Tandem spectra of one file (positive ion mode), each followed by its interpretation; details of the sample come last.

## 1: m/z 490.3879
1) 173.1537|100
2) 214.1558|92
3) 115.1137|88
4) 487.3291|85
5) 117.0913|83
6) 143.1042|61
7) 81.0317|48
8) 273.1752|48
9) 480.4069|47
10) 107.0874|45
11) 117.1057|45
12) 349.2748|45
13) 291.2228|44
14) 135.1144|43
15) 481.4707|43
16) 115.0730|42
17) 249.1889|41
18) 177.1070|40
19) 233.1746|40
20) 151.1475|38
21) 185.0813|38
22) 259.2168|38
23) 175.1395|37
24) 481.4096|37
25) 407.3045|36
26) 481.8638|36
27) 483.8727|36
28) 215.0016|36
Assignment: Ion formula probably C30H52NO4+. Some main peaks are unassigned, so the spectrum may be mixed. tR 8.3 min.

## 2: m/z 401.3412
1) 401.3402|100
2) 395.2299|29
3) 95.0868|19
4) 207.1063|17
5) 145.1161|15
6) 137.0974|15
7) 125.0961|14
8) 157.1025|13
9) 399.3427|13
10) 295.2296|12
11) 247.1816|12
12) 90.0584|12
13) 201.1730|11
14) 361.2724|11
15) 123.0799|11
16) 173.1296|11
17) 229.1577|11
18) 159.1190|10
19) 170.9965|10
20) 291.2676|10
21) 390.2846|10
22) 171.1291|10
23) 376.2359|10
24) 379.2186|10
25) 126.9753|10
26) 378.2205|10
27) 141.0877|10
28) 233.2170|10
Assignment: Ion formula probably C27H45O2+. tR 8.4 min.

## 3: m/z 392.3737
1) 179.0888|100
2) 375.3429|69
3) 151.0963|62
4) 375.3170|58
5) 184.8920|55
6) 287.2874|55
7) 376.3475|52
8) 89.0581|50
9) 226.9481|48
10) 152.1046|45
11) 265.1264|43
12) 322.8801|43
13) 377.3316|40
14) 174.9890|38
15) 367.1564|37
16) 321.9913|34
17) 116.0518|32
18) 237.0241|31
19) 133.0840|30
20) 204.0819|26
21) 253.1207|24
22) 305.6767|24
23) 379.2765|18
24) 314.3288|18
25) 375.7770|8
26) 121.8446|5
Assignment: Ion formula probably C22H50NO4+. This scan alone may not settle the call. Some main peaks are unassigned, so the spectrum may be mixed. tR 8.3 min.

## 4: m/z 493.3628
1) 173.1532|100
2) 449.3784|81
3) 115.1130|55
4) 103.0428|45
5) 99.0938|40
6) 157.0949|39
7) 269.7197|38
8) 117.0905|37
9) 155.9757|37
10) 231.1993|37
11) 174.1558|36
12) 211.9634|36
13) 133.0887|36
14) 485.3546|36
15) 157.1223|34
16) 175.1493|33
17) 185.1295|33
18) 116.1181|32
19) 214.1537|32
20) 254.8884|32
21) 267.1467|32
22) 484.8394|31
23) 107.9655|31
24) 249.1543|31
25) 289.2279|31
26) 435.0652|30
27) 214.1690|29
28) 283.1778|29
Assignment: Fragments with one fitting formula: 116.1181 C5H14N3+, 115.1130 C7H15O+. No formula scored well. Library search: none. tR 8.4 min.

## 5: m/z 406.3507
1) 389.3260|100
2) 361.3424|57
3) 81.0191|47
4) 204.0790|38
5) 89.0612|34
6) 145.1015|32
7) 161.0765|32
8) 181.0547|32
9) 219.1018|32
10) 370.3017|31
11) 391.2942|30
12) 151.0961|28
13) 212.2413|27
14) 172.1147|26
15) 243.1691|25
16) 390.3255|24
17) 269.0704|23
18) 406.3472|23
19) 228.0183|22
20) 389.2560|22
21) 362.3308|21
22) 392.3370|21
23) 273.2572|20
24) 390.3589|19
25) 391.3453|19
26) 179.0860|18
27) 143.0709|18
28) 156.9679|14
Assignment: Mass differences fit NH3 to 389.3260. Fragments with one fitting formula: 145.1015 C11H13+. No formula scored well. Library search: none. tR 8.5 min.

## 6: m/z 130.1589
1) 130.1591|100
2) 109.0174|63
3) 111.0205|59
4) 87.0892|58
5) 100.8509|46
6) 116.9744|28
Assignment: Ion formula probably C8H20N+. Some main peaks are unassigned, so the spectrum may be mixed. tR 8.5 min.

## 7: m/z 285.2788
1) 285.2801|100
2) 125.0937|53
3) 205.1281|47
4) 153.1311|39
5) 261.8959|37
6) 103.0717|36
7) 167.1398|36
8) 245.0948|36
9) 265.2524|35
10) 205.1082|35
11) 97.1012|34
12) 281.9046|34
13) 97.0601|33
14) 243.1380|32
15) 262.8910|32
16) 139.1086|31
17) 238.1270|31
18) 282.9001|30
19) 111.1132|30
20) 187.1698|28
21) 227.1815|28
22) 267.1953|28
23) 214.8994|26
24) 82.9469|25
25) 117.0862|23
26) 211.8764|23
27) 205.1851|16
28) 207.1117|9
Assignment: Ion formula probably C18H37O2+. This scan alone may not settle the call. Some main peaks are unassigned, so the spectrum may be mixed. tR 8.5 min.

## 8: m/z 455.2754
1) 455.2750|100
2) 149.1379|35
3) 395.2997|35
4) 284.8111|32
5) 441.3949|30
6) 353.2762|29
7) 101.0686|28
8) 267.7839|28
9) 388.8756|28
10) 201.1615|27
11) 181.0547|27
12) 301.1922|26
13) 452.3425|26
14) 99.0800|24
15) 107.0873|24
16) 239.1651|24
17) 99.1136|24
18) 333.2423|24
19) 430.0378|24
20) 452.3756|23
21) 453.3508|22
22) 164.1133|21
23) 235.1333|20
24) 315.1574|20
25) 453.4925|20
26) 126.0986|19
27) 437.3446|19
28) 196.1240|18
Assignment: Ion formula probably C26H40NaO5+. This ion alone may not settle the call. Some main peaks are unassigned, so the spectrum may be mixed. tR 8.5 min.

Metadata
Sample origin: Homo sapiens
MS platform: maXis
Method: C18 positive ESI, maXis Q-TOF
Clinical group: healthy
Material: skin swab, Face
Treatment: personal products resumed
Time: week 8
Study: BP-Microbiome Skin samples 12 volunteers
